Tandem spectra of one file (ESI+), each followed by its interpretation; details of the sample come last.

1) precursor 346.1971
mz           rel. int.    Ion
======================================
232.1244     94
215.1066     152
212.0968     122          C13H12N2O+•
202.1276     102
201.1249     1000         C9H17N2O3+
190.0737     376          C10H10N2O2+•
187.1089     919          C8H15N2O3+
186.0768     124          C8H12NO4+
184.1002     100
183.1153     136
173.0961     98           C12H13O+
170.0813     96           C8H12NO3+
169.0964     172
156.1035     122          C8H14NO2+
156.0774     95           C6H10N3O2+
142.0897     203
141.1091     137
127.0871     132          C6H11N2O+
-> C15H28N3O6+; most likely C15H27N3O6 as [M+H]+. No structure assigned. This scan alone may not settle the call. Observed at 2.4 min.

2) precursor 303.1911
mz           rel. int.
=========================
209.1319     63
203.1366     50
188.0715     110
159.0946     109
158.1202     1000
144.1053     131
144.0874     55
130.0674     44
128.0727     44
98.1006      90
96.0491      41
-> Tentative composition C14H27N2O5+. This scan alone may not settle the call. Much of the strong signal is not assigned to this ion. Observed at 2.6 min.

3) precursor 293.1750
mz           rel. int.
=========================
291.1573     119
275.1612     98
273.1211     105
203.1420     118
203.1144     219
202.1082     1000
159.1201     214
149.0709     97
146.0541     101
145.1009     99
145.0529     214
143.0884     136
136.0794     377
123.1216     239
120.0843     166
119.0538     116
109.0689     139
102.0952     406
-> Not annotated. Observed at 2.6 min.

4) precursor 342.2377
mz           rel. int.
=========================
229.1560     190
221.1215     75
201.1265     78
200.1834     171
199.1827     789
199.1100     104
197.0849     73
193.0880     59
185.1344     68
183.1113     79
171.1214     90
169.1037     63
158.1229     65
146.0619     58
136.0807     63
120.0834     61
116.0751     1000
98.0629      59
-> C17H32N3O4+; most likely C17H31N3O4 as [M+H]+. No structure assigned. Observed at 2.6 min.

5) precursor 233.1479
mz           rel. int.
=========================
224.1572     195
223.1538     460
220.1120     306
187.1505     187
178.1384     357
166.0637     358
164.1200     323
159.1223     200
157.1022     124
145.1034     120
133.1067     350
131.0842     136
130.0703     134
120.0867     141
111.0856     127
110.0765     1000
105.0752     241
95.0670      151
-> No annotation. Observed at 2.7 min.

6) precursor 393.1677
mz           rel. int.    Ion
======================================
231.1126     69           C13H15N2O2+
217.0817     231          C8H13N2O5+
201.1262     88
200.0563     126          C8H10NO5+
199.0691     67
171.0809     66           C12H11O+
166.0925     84
166.0521     158
164.0354     113          C8H6NO3+
159.0844     90           C8H15OS+
154.0524     245          C10H6N2+•
138.0233     84           C3H8NO3S+
136.0787     220          C5H14NOS+
131.0567     85
130.0540     1000         C8H6N2+•
121.0019     197
120.0838     71           C5H14NS+
110.0740     80
-> C16H29N2O7S+; most likely C16H28N2O7S as [M+H]+. No structure assigned. Observed at 2.7 min.

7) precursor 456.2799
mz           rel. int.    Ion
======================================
341.2205     59           C16H29N4O4+
324.1946     71           C16H26N3O4+
323.2063     85
243.1295     70           C6H19N4O6+
242.1503     295          C11H20N3O3+
225.1233     46
224.1404     188          C11H18N3O2+
215.1388     307
214.1563     1000         C10H20N3O2+
213.1286     51           C15H17O+
200.1386     58
197.1315     610
196.1465     435
178.0904     84
169.1358     133
152.1081     46           C9H14NO+
129.0692     224
116.0756     186
-> [M+H]+ of C21H37N5O6; a weak lead is Gln-Leu-Val-Pro, CC(C)CC(NC(=O)C(N)CCC(N)=O)C(=O)NC(C(=O)N1CCCC1C(=O)O)C(C)C or something close to it. Likely class: Carboxylic acids and derivatives. Observed at 2.8 min.
Possible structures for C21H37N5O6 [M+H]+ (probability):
  Gln-Leu-Val-Pro, CC(C)CC(NC(=O)C(N)CCC(N)=O)C(=O)NC(C(=O)N1CCCC1C(=O)O)C(C)C: 0.23
  CCC(C)C(NC(=O)C(N)CCC(N)=O)C(=O)NC(C(=O)N1CCCC1C(=O)O)C(C)C (in silico): 0.06
  not listed: 0.71

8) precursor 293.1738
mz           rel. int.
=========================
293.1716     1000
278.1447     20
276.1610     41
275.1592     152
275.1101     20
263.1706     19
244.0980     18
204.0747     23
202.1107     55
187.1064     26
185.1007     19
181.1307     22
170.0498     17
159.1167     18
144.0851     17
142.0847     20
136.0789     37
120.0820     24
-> Fragments with one fitting formula: 120.0820 C8H10N+. Observed at 2.8 min.

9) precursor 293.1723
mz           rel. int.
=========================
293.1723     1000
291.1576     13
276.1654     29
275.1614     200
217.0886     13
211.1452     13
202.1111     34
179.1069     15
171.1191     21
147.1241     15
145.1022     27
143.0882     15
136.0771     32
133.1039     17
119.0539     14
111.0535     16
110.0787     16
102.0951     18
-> Losses from the precursor: C3H9NO2 to 202.1111. Fragments with one fitting formula: 147.1241 C5H15N4O+. Tentative formulas, best first: C13H21N6O2+, score 0.48. Observed at 2.8 min.

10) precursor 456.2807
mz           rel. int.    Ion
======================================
323.2052     111
243.1416     40
242.1507     248          C11H20N3O3+
225.1262     60
224.1413     192          C11H18N3O2+
216.1364     59           C9H18N3O3+
215.1399     367          C10H19N2O3+
214.1569     1000         C10H20N3O2+
213.1232     48
201.1279     83           C14H17O+
197.1290     459          C10H17N2O2+
196.1464     389          C10H18N3O+
183.1133     76           C9H15N2O2+
169.1365     114
129.0700     163          C10H9+
116.0749     180
-> [M+H]+ of C21H37N5O6; a weak lead is Gln-Leu-Val-Pro, CC(C)CC(NC(=O)C(N)CCC(N)=O)C(=O)NC(C(=O)N1CCCC1C(=O)O)C(C)C or something close to it. Observed at 2.8 min.
Possible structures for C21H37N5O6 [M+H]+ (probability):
  Gln-Leu-Val-Pro, CC(C)CC(NC(=O)C(N)CCC(N)=O)C(=O)NC(C(=O)N1CCCC1C(=O)O)C(C)C: 0.23
  CCC(C)C(NC(=O)C(N)CCC(N)=O)C(=O)NC(C(=O)N1CCCC1C(=O)O)C(C)C (in silico): 0.06
  not listed: 0.71

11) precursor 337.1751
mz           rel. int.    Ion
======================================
179.0913     117
178.0877     1000         C10H12NO2+
144.1046     90
133.0865     76
132.0842     692
120.0833     42
105.0756     80
-> C17H25N2O5+; most likely C17H24N2O5 as [M+H]+. No structure assigned. This scan alone may not settle the call. Observed at 2.8 min.
Possible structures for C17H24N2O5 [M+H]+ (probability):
  CC(C)CC(NC(=O)C(Cc1ccccc1)NCC(=O)O)C(=O)O: 0.31
  not listed: 0.69

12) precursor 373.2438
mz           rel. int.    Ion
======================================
245.1870     84           C12H25N2O3+
243.1481     47
242.1494     109
225.1326     78
224.1402     254          C11H18N3O2+
215.1562     70
215.1395     52           C10H19N2O3+
214.1546     296
198.1355     69
197.1304     926          C10H17N2O2+
196.1454     1000         C10H18N3O+
189.1220     48
183.1199     47
169.1358     114
152.1124     110
141.0672     112          C6H9N2O2+
132.1046     94
129.0726     86
-> [M+H]+ of C17H32N4O5; a weak lead is Gln-Ile-Leu, CCC(C)C(NC(=O)C(N)CCC(N)=O)C(=O)NC(CC(C)C)C(=O)O or something close to it. Observed at 2.9 min.

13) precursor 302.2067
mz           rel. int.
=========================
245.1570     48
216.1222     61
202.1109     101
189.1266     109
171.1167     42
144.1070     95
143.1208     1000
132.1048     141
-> C14H28N3O4+; most likely C14H27N3O4 as [M+H]+. No structure assigned. Much of the strong signal is not assigned to this ion. Observed at 2.9 min.

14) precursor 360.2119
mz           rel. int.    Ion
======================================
263.1386     65
229.1187     55           C10H17N2O4+
213.1263     59
212.0938     47           C10H14NO4+
202.1294     80
201.1247     1000         C9H17N2O3+
184.1021     52
183.1141     109          C9H15N2O2+
166.0906     65
166.0653     60           C12H8N+
156.1049     308
141.1074     138
110.0758     61
-> C16H30N3O6+; most likely C16H29N3O6 as [M+H]+. No structure assigned. Observed at 2.9 min.

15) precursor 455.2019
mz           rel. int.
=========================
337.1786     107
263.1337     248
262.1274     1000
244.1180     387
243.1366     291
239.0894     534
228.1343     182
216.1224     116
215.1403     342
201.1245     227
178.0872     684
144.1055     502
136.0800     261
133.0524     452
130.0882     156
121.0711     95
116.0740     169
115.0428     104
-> No confident match or formula. Observed at 2.9 min.

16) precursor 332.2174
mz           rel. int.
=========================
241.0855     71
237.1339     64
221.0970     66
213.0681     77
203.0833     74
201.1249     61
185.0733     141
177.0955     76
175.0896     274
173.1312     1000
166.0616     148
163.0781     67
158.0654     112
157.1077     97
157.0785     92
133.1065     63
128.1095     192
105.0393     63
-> Tentative composition C15H30N3O5+. Observed at 3.0 min.

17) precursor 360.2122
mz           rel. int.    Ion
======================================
261.1297     52
217.1349     44           C13H17N2O+
215.1398     63           C10H19N2O3+
213.1253     120          C10H17N2O3+
203.1302     41
202.1265     73
201.1241     1000         C9H17N2O3+
201.0944     56
200.1415     44
184.0986     141          C9H14NO3+
183.1171     129          C14H15+
173.0962     55           C12H13O+
166.0899     78
166.0613     62           C7H8N3O2+
156.1052     216
155.1195     44           C8H15N2O+
141.1099     115
138.0926     54           C8H12NO+
-> C16H30N3O6+; most likely C16H29N3O6 as [M+H]+. No structure assigned. Observed at 3.0 min.

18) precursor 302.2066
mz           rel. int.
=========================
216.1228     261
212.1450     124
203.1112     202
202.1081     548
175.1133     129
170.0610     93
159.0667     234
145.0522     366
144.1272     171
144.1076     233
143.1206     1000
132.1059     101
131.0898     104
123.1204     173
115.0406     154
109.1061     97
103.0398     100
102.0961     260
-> Tentative composition C14H28N3O4+. This scan alone may not settle the call. Observed at 3.0 min.

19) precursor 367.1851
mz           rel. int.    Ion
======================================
365.1846     43
266.0804     79
261.1349     40           C12H21O6+
220.1114     57
209.1013     84
208.0976     1000         C11H14NO3+
183.1181     69           C14H15+
178.0502     89           C9H8NO3+
161.0985     43
159.1183     41           C12H15+
149.0780     48
148.0779     417
144.1059     67
135.0706     152
121.0682     79
119.0895     60
110.0741     44
105.0756     59
-> C18H27N2O6+; most likely C18H26N2O6 as [M+H]+. No structure assigned. This scan alone may not settle the call. Observed at 3.0 min.

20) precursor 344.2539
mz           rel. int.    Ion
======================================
263.1720     79
231.1682     401
229.1557     598          C11H21N2O3+
213.1601     82           C11H21N2O2+
195.0757     109
187.1472     166
186.1700     176
185.1668     1000         C10H21N2O+
184.0909     79
183.1182     117          C14H15+
173.1374     119
167.1102     82
155.0722     148
132.1036     326          C6H14NO2+
119.0924     155
110.0744     80
109.0743     85
97.0685      96
-> C17H34N3O4+; most likely C17H33N3O4 as [M+H]+. No structure assigned. Observed at 3.1 min.
Possible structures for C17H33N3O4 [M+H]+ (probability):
  Val-Ile-Ile, CCC(C)C(NC(=O)C(NC(=O)C(N)C(C)C)C(C)CC)C(=O)O: 0.30
  Val-Leu-Ile, CCC(C)C(NC(=O)C(CC(C)C)NC(=O)C(N)C(C)C)C(=O)O: 0.08
  Ile-Val-Ile, CCC(C)C(N)C(=O)NC(C(=O)NC(C(=O)O)C(C)CC)C(C)C: 0.05
  Val-Ile-Leu, CCC(C)C(NC(=O)C(N)C(C)C)C(=O)NC(CC(C)C)C(=O)O: 0.03
  not listed: 0.54

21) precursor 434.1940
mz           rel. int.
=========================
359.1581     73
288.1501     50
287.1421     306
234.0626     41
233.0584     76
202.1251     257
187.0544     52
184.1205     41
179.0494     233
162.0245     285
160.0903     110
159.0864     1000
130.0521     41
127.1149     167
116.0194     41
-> C18H32N3O7S+; most likely C18H31N3O7S as [M+H]+. No structure assigned. Observed at 3.4 min.

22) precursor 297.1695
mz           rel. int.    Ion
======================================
234.1552     103
233.1544     444          C15H21O2+ (CH2O2 + H2O lost)
215.1460     352
197.1347     210          C15H17+
191.1456     173
188.1531     120
187.1497     699          C14H19+
177.0939     314
174.1389     149
173.1344     1000         C13H17+
171.1194     189
161.1376     138
159.1185     169          C12H15+
145.1031     176
131.0874     146
119.0882     131
105.0746     96
95.0911      98
-> C16H25O5+; most likely C16H24O5 as [M+H]+. No structure assigned. This scan alone may not settle the call. Observed at 3.5 min.

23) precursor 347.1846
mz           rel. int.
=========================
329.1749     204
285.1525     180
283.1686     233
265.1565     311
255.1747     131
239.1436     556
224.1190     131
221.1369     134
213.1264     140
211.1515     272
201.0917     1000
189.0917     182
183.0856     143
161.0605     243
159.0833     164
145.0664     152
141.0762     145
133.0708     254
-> C20H27O5+; most likely C20H26O5 as [M+H]+. No structure assigned. Observed at 3.9 min.

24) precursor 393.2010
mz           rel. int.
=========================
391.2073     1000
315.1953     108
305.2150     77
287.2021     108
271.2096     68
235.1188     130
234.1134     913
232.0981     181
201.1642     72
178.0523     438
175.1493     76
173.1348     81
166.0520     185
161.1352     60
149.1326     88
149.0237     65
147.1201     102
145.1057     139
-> Tentative composition C20H29N2O6+. This scan alone may not settle the call. Observed at 3.9 min.

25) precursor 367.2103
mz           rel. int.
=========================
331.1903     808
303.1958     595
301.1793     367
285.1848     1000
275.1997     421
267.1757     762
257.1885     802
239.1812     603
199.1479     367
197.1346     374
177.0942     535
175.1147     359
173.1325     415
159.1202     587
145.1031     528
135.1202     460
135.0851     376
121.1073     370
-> C20H31O6+; most likely C20H30O6 as [M+H]+. No structure assigned. Observed at 3.9 min.

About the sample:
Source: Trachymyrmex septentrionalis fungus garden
MS platform: maXis
Material: fungus garden
Extract: dichloromethane:methanol 2:1
Time: day 0
Treatment: untreated (dry)
Title: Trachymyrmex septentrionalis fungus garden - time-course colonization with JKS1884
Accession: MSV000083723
